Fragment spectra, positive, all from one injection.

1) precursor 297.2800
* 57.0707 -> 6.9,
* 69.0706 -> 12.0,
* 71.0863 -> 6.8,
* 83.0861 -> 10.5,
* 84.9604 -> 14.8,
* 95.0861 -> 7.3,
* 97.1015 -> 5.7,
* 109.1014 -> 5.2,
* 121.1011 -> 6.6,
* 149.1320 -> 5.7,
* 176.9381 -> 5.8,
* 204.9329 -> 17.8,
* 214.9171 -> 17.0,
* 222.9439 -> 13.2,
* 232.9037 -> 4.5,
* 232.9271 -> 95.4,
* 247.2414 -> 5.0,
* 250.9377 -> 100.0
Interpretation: Ion formula C19H37O2+; adduct and structure open. A better scan would help confirm this. Some main peaks are unassigned, so the spectrum may be mixed. RT = 88.8 min

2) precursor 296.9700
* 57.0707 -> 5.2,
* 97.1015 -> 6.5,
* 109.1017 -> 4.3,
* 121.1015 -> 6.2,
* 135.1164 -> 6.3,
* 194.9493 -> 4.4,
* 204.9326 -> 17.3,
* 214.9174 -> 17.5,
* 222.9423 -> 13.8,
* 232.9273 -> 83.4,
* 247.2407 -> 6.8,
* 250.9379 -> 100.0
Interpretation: Reads as inorganic or metal-containing ion. (p = 0.80). RT = 88.8 min

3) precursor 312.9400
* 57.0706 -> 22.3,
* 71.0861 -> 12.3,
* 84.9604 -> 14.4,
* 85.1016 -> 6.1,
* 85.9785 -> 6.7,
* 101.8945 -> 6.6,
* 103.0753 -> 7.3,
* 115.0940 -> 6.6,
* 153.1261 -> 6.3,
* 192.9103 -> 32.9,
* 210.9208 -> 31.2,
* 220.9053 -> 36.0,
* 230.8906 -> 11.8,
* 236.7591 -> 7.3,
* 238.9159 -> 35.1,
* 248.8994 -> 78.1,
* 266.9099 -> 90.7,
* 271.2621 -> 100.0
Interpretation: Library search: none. No confident formula. By mass alone: 103.0753 C5H11O2+, 85.1016 C6H13+, 71.0861 C5H11+, 57.0706 C4H9+. RT = 88.9 min

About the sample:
Species: Streptomyces coelicolor
Acquired on: Diones UltiMate 3000
Preparation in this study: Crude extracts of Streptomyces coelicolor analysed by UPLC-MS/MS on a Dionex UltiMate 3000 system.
Project: Streptomyces data August 2019
